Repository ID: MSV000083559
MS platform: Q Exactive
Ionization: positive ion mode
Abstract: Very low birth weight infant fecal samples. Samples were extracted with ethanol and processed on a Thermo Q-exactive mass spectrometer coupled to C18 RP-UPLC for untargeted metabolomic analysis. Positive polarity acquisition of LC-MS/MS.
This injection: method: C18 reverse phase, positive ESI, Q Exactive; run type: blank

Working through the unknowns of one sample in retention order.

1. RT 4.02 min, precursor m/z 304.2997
strong (>30%): 91.054 [C7H7+] 304.300 [C21H38N+ precursor]
medium (5-30%): 58.066 [C3H8N+] 90.977 212.238 [C14H30N+ (loss of C7H8)]
weak (<5%): 92.058 113.060 213.241
Assignment: Tentatively Benzododecinium, CCCCCCCCCCCC[N+](C)(C)Cc1ccccc1 or a related isomer (C21H38N, [M]+). Likely class: Benzene and substituted derivatives. (p = 0.54).
Chance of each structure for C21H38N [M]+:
  Benzododecinium, CCCCCCCCCCCC[N+](C)(C)Cc1ccccc1, p=54%
  not listed, p=46%

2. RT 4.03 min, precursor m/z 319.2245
strong (>30%): 113.060 [C6H9O2+] 319.224 [C18H32NaO3+ precursor]
medium (5-30%): 55.018 [C3H3O+] 80.948 114.063
weak (<5%): 71.049 87.044 [C4H7O2+] 109.101 [C8H13+] 196.096
Assignment: Ion C18H32NaO3+, likely [M+Na]+ of C18H32O3; structure open. This scan alone may not settle the call. (p = 0.78)

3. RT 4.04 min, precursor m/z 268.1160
strong (>30%): 98.984
medium (5-30%): 87.044 [C4H7O2+] 101.060 [C5H9O2+] 155.047 172.097 [C8H14NO3+ (loss of C3H5NaO2)] 186.113 [C9H16NO3+ (loss of C2H3NaO2)] 268.116 [C11H19NNaO5+ precursor]
weak (<5%): 57.070 80.948 95.086 172.978 187.116 211.109 251.201
Assignment: Ion formula probably C11H19NNaO5+. (p = 0.53)

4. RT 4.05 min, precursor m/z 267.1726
strong (>30%): 98.984 [H4O4P+]
medium (5-30%): 87.044 101.060 155.047 [C4H12O4P+] 172.097 186.113
weak (<5%): 57.070 116.995 211.110
Assignment: [M+H]+ of C12H27O4P; best candidate, uncertain: Tributyl phosphate, CCCCOP(=O)(OCCCC)OCCCC. Likely class: Organic phosphoric acids and derivatives. (p = 0.65).
Chance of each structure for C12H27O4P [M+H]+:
  Tributyl phosphate, CCCCOP(=O)(OCCCC)OCCCC, p=65%
  Triisobutyl phosphate, CC(C)COP(=O)(OCC(C)C)OCC(C)C, p=4%
  not listed, p=31%

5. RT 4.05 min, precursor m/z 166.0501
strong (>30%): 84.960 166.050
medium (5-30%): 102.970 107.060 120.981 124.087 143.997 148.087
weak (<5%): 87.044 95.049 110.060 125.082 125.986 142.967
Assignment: Ion formula probably C8H8NO3+. This spectrum alone may not be enough to confirm it. Some main peaks are unassigned, so the spectrum may be mixed.

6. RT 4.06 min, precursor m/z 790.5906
strong (>30%): 59.050 [C3H7O+] 117.091 [C6H13O2+]
medium (5-30%): 175.133 [C9H19O3+]
weak (<5%): 57.034 90.977 94.941 115.076 208.064 233.175 [C12H25O4+] 290.316 298.044 341.932 361.696
Assignment: [M+NH4]+ of C39H80O14, probably CC(O)COC(C)COC(C)COC(C)COC(C)COC(C)COC(C)COC(C)COC(C)COC(C)COC(C)COC(C)COC(C)CO. Likely class: Organooxygen compounds. (p = 0.77).
Chance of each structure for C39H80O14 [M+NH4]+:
  CC(O)COC(C)COC(C)COC(C)COC(C)COC(C)COC(C)COC(C)COC(C)COC(C)COC(C)COC(C)COC(C)CO, p=77%
  not listed, p=23%

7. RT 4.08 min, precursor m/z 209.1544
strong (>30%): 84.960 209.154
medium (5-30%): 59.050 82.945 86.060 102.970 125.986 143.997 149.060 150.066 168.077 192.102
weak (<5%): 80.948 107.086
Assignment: Ion formula probably C13H21O2+. This scan alone may not settle the call. Some main peaks are unassigned, so the spectrum may be mixed.

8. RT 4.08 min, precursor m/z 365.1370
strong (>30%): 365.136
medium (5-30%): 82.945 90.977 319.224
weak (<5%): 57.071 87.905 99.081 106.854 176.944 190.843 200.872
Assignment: Ion formula probably C20H22NaO5+. This ion alone may not settle the call.

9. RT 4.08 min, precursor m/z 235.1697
strong (>30%): 235.170 [C15H23O2+ precursor]
medium (5-30%): 57.070 [C4H9+ from *C(C)(C)C] 179.107 [C11H15O2+ from *c1cc(C=O)cc(C(C)(C)C)c1O]
weak (<5%): 73.029 [C3H5O2+] 80.948 87.044 88.022 101.060 123.044 [C7H7O2+] 123.889 180.111 188.092
Assignment: [M+H]+ of C15H22O2, probably 3,5-Ditert-butyl-4-hydroxybenzaldehyde, CC(C)(C)c1cc(C=O)cc(C(C)(C)C)c1O. (p = 0.87).
Chance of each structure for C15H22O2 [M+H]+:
  3,5-Ditert-butyl-4-hydroxybenzaldehyde, CC(C)(C)c1cc(C=O)cc(C(C)(C)C)c1O, p=87%
  3,5-Di-tert-butylsalicylaldehyde, CC(C)(C)c1cc(C=O)c(O)c(C(C)(C)C)c1, p=6%
  not listed, p=7%

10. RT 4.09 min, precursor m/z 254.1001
strong (>30%): 87.044 [C4H7O2+] 172.097 [C8H14NO3+ (loss of C2H3NaO2)]
medium (5-30%): 101.060 [C5H9O2+] 173.101 186.113 [C9H16NO3+ (loss of CHNaO2)] 194.079 [C8H13NNaO3+ (loss of C2H4O2)] 254.100 [C10H17NNaO5+ precursor]
weak (<5%): 69.070 [C5H9+] 81.070 83.086 86.060 88.048 95.086 [C7H11+] 109.101
Assignment: [M+Na]+ of C10H17NO5; best candidate, uncertain: 2-[acetyl(2-acetyloxyethyl)amino]ethyl acetate, CC(=O)OCCN(CCOC(C)=O)C(C)=O. Likely class: Carboxylic acids and derivatives. (p = 0.64).
Chance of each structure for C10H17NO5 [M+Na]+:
  2-[acetyl(2-acetyloxyethyl)amino]ethyl acetate, CC(=O)OCCN(CCOC(C)=O)C(C)=O, p=64%
  not listed, p=36%

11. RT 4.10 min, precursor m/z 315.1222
strong (>30%): 149.060 [C9H9O2+ from *CCOC(=O)c1ccccc1]
medium (5-30%): 105.034 [C7H5O+ benzoyl] 150.064 253.216
weak (<5%): 106.086
Assignment: [M+H]+ of C18H18O5, probably Diethylene glycol dibenzoate, O=C(OCCOCCOC(=O)c1ccccc1)c1ccccc1. (p = 0.84).
Chance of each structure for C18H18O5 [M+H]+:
  Diethylene glycol dibenzoate, O=C(OCCOCCOC(=O)c1ccccc1)c1ccccc1, p=84%
  not listed, p=16%

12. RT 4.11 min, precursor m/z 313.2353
strong (>30%): 313.235 [C16H34NaO4+ precursor]
medium (5-30%): 91.054 [C7H7+] 268.097
weak (<5%): 73.029 [C3H5O2+] 81.070 [C6H9+] 83.086 [C6H11+] 95.085 [C7H11+] 97.101 [C7H13+] 147.995 149.024 277.214 279.232 286.105 295.223 [C16H32NaO3+ (loss of H2O)]
Assignment: Ion C16H34NaO4+, likely [M+Na]+ of C16H34O4; structure open. This ion alone may not settle the call. (p = 0.85)

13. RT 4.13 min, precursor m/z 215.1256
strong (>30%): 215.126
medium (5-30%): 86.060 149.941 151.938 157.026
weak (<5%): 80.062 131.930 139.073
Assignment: Ion formula probably C9H20NaO4+. Possibly formed in the source.

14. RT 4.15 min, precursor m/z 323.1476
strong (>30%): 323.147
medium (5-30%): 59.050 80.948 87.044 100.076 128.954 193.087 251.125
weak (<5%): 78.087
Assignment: Ion formula probably C15H24NaO6+. This ion alone may not settle the call.

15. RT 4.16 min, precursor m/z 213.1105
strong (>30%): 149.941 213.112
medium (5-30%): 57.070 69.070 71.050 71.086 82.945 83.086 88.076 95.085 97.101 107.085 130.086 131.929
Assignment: Likely inorganic or metal-containing ion. This scan alone may not settle the call. (p = 0.76)

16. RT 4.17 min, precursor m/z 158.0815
strong (>30%): 73.029 [C3H5O2+ (loss of C4H7NO)] 87.044 [C4H7O2+ (loss of C3H5NO)] 158.082 [C7H12NO3+ precursor]
medium (5-30%): 55.935 86.060 [C4H8NO+ (loss of C3H4O2)] 90.977 102.092 [C5H12NO+ (loss of C2O2)] 112.076 [C6H10NO+ (loss of CH2O2)] 128.951
weak (<5%): 74.032 88.047 115.964 135.946 146.961
Assignment: Ion formula probably C7H12NO3+. (p = 0.81)

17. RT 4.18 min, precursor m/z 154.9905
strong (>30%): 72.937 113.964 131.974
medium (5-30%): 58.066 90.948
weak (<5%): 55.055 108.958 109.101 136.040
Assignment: Likely inorganic or metal-containing ion. (p = 0.80)

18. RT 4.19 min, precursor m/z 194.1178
strong (>30%): 135.044 [C8H7O2+ (loss of C3H9N)] 194.118 [C11H16NO2+ precursor]
medium (5-30%): 58.066 [C3H8N+]
weak (<5%): 59.050 89.060 95.049 107.049 136.048 138.066 167.071
Assignment: Tentatively (4-carboxyphenyl)methyl-trimethylazanium, C[N+](C)(C)Cc1ccc(C(=O)O)cc1 or a related isomer (C11H16NO2, [M]+). (p = 0.52).
Chance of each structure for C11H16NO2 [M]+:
  (4-carboxyphenyl)methyl-trimethylazanium, C[N+](C)(C)Cc1ccc(C(=O)O)cc1, p=40%
  (3-carboxyphenyl)methyl-trimethylazanium, C[N+](C)(C)Cc1cccc(C(=O)O)c1, p=6%
  not listed, p=54%

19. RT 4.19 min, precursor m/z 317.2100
strong (>30%): 113.060 [C6H9O2+] 317.209 [C20H29O3+ precursor]
medium (5-30%): 55.018 [C3H3O+] 149.060 [C9H9O2+] 150.063 253.217
weak (<5%): 87.044 90.923 95.085 [C7H11+] 166.146 194.197 231.138
Assignment: Ion formula probably C20H29O3+. This scan alone may not settle the call. (p = 0.72)

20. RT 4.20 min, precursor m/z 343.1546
strong (>30%): 105.034 [C7H5O+] 163.076 [C10H11O2+]
medium (5-30%): 80.948 164.079
weak (<5%): 81.070 90.977 95.086 [C7H11+] 106.037 140.069
Assignment: [M+H]+ of C20H22O5; best candidate, uncertain: Di(propylene glycol) dibenzoate, CC(COCC(C)OC(=O)c1ccccc1)OC(=O)c1ccccc1. Likely class: Benzene and substituted derivatives. (p = 0.60).
Chance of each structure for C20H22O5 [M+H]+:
  Di(propylene glycol) dibenzoate, CC(COCC(C)OC(=O)c1ccccc1)OC(=O)c1ccccc1, p=60%
  2-(2-benzoyloxypropoxy)propyl benzoate, CC(COC(=O)c1ccccc1)OCC(C)OC(=O)c1ccccc1, p=11%
  3-(3-benzoyloxypropoxy)propyl benzoate, O=C(OCCCOCCCOC(=O)c1ccccc1)c1ccccc1, p=10%
  2-(1-benzoyloxypropan-2-yloxy)propyl benzoate, CC(COC(=O)c1ccccc1)OC(C)COC(=O)c1ccccc1, p=9%
  not listed, p=10%

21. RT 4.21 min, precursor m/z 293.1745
strong (>30%): 113.060 [C6H9O2+] 237.113 [C13H17O4+ (loss of C4H8)] 293.174 [C17H25O4+ precursor]
medium (5-30%): 55.018 [C3H3O+] 57.070 [C4H9+] 80.948 87.044 [C4H7O2+] 97.065 [C6H9O+] 109.101 [C8H13+] 151.075 [C9H11O2+] 181.050 [C9H9O4+] 191.106 [C12H15O2+] 209.117 [C12H17O3+ (loss of C5H8O)] 238.114
Assignment: Ion formula probably C17H25O4+. (p = 0.73)

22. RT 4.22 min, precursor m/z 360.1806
strong (>30%): 105.034 [C7H5O+] 163.076 [C10H11O2+]
medium (5-30%): 129.018 [C5H5O4+] 164.079 177.088 185.081 [C9H13O4+]
weak (<5%): 87.044
Assignment: [M+NH4]+ of C20H22O5; best candidate, uncertain: Di(propylene glycol) dibenzoate, CC(COCC(C)OC(=O)c1ccccc1)OC(=O)c1ccccc1. Likely class: Benzene and substituted derivatives. (p = 0.62).
Chance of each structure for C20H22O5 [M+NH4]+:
  Di(propylene glycol) dibenzoate, CC(COCC(C)OC(=O)c1ccccc1)OC(=O)c1ccccc1, p=62%
  2-(2-benzoyloxypropoxy)propyl benzoate, CC(COC(=O)c1ccccc1)OCC(C)OC(=O)c1ccccc1, p=14%
  2-(1-benzoyloxypropan-2-yloxy)propyl benzoate, CC(COC(=O)c1ccccc1)OC(C)COC(=O)c1ccccc1, p=6%
  3-(3-benzoyloxypropoxy)propyl benzoate, O=C(OCCCOCCCOC(=O)c1ccccc1)c1ccccc1, p=4%
  not listed, p=14%

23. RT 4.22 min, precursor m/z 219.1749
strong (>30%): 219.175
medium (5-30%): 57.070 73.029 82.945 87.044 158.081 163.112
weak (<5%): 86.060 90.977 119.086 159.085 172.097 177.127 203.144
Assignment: Ion C15H23O+, likely [M+H]+ of C15H22O; structure open.

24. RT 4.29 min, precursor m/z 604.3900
strong (>30%): 87.044 [C4H7O2+] 177.128 [C12H17O+ from *Cc1cc(C)c(O)c(C(C)(C)C)c1] 207.102 [C12H15O3+] 263.164 [C16H23O3+ from *CCOC(=O)CCc1cc(C)c(O)c(C(C)(C)C)c1]
medium (5-30%): 80.948 89.060 90.977 121.065 [C8H9O+] 128.954 163.075 [C10H11O2+] 178.131 208.105 264.167
weak (<5%): 150.859
Assignment: [M+NH4]+ of C34H50O8, probably Cc1cc(CCC(=O)OCCOCCOCCOC(=O)CCc2cc(C)c(O)c(C(C)(C)C)c2)cc(C(C)(C)C)c1O. Likely class: Benzene and substituted derivatives. (p = 0.85).
Chance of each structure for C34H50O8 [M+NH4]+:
  Cc1cc(CCC(=O)OCCOCCOCCOC(=O)CCc2cc(C)c(O)c(C(C)(C)C)c2)cc(C(C)(C)C)c1O, p=85%
  not listed, p=15%

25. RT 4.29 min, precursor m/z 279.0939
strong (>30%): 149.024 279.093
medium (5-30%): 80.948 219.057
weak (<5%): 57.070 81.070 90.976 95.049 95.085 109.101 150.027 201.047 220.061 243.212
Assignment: The ion is C18H16OP+.

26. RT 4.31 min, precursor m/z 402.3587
strong (>30%): 283.263 [C18H35O2+]
medium (5-30%): 284.266 402.358 [C23H48NO4+ precursor]
weak (<5%): 57.070 71.086 80.948
Assignment: Ion formula probably C23H48NO4+. (p = 0.76).
Chance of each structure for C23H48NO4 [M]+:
  2-hexadecanoyloxyethyl-bis(2-hydroxyethyl)-methylazanium, CCCCCCCCCCCCCCCC(=O)OCC[N+](C)(CCO)CCO, p=30%
  not listed, p=70%

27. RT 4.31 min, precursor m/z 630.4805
strong (>30%): 89.060 [C4H9O2+] 133.086 [C6H13O3+]
medium (5-30%): 57.070 [C4H9+] 64.978 71.086 [C5H11+] 85.101 [C6H13+] 177.112 [C8H17O4+]
weak (<5%): 55.915 73.065 [C4H9O+] 94.100 339.207 575.147
Assignment: Tentatively CCCCCCCCCCCOCCOCCOCCOCCOCCOCCOCCOCCOCCOCCO or a related isomer (C31H64O11, [M+NH4]+). Likely class: Organooxygen compounds. (p = 0.59).
Chance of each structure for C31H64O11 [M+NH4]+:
  CCCCCCCCCCCOCCOCCOCCOCCOCCOCCOCCOCCOCCOCCO, p=59%
  not listed, p=41%

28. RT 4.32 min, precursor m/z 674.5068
strong (>30%): 89.060 [C4H9O2+] 133.086 [C6H13O3+]
medium (5-30%): 57.070 [C4H9+] 57.080 71.086 [C5H11+] 87.044 [C4H7O2+] 90.977 162.971 403.476
Assignment: Tentatively CCCCCCCCCCCOCCOCCOCCOCCOCCOCCOCCOCCOCCOCCOCCO or a related isomer (C33H68O12, [M+NH4]+). Likely class: Organooxygen compounds. (p = 0.63).
Chance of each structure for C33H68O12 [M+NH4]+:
  CCCCCCCCCCCOCCOCCOCCOCCOCCOCCOCCOCCOCCOCCOCCO, p=63%
  not listed, p=37%

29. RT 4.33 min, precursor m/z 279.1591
strong (>30%): 149.024 [C8H5O3+]
medium (5-30%): 57.070 [C4H9+] 150.027
weak (<5%): 219.057
Assignment: Tentatively Dibutyl phthalate, CCCCOC(=O)c1ccccc1C(=O)OCCCC or a related isomer (C16H22O4, [M+H]+). Likely class: Benzene and substituted derivatives. (p = 0.55).
Chance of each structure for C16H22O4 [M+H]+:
  Dibutyl phthalate, CCCCOC(=O)c1ccccc1C(=O)OCCCC, p=55%
  Diisobutyl phthalate, CC(C)COC(=O)c1ccccc1C(=O)OCC(C)C, p=11%
  not listed, p=34%
